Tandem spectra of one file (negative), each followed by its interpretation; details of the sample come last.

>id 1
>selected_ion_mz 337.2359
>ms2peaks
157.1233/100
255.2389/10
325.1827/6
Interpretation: Formula candidates: C20H33O4- (score 0.25, explains 64%). RT = 0.8 min

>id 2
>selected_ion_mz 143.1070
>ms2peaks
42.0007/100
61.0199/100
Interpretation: Composition C8H15O2-; not identified further. A better scan would help confirm this. Much of the strong signal is not assigned to this ion. RT = 0.8 min

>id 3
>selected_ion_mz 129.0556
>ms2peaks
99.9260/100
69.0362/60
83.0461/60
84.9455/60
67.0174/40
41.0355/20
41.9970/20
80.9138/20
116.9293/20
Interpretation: Tentative composition C6H9O3-. Much of the strong signal is not assigned to this ion. RT = 0.8 min

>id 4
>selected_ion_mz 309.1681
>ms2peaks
129.0556/100 C6H9O3-
96.9593/11
99.0081/7 C4H3O3-
152.0882/7
265.1799/7 C16H25O3- loss of CO2
112.9838/4
157.1163/4
Interpretation: Ion C17H25O5-, likely [M-H]- of C17H26O5; structure open. A better scan would help confirm this. RT = 0.8 min

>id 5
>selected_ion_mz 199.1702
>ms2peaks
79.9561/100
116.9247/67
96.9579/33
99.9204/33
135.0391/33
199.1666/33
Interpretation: Tentative composition C12H23O2-. Much of the strong signal is not assigned to this ion. RT = 0.7 min

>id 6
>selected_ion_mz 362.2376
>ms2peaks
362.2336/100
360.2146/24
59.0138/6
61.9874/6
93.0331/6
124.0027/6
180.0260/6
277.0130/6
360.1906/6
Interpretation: Tentative composition C18H36NO4S-. A better scan would help confirm this. RT = 0.7 min

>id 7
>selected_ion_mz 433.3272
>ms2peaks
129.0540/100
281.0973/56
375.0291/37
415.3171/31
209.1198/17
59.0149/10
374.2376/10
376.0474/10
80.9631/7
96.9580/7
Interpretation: Mass differences fit H2O to 415.3171. By mass alone: 59.0149 C2H3O2-. RT = 0.8 min

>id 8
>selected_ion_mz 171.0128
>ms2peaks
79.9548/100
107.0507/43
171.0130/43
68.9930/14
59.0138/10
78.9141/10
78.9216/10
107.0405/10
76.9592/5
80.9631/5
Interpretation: Composition C7H7O3S-; not identified further. A better scan would help confirm this. Much of the strong signal is not assigned to this ion. RT = 0.7 min

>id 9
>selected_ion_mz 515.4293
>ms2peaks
157.1233/100 C9H17O2-
Interpretation: Tentative composition C30H59O6-. RT = 0.7 min

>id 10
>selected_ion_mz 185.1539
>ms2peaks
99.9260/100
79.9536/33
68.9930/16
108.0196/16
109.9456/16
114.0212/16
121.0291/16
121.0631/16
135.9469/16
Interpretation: Composition C11H21O2-; not identified further. A better scan would help confirm this. Much of the strong signal is not assigned to this ion. RT = 0.7 min

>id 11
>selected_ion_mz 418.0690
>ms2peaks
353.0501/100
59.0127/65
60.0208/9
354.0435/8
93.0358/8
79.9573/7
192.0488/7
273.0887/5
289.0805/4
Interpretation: By mass alone: 59.0127 C2H3O2-. Formula candidates: C16H15F3N3O5S- (score 0.34, explains 88%). The spectrum may be mixed. RT = 0.8 min

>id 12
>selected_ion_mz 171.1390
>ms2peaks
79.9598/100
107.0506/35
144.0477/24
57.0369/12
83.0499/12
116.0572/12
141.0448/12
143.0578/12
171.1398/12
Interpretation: Tentative composition C10H19O2-. Much of the strong signal is not assigned to this ion. RT = 0.8 min

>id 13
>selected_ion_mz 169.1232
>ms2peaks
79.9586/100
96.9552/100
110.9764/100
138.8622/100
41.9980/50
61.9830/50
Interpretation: Tentative composition C10H17O2-. Much of the strong signal is not assigned to this ion. The spectrum may be mixed. RT = 0.8 min

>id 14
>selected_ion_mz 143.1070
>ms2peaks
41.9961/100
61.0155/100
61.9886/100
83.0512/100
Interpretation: Tentative composition C8H15O2-. Much of the strong signal is not assigned to this ion. RT = 0.7 min

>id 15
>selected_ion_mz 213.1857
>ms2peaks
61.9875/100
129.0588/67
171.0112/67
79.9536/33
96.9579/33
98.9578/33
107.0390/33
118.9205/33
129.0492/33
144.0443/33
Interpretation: Tentative composition C13H25O2-. Much of the strong signal is not assigned to this ion. RT = 0.7 min

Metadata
Sample origin: Homo sapiens
Acquired on: ABI Sciex 6600 TripleTOF
This injection: genotype: circLARP2 knockout; material: Cultured cells; strain: PLC/PRF/5 (PLC) hepatocellular carcinoma cell line; chromatography: HILIC; ACQUITY UPLC BEH Amide (100 x 2.1mm,1.7um)
Project: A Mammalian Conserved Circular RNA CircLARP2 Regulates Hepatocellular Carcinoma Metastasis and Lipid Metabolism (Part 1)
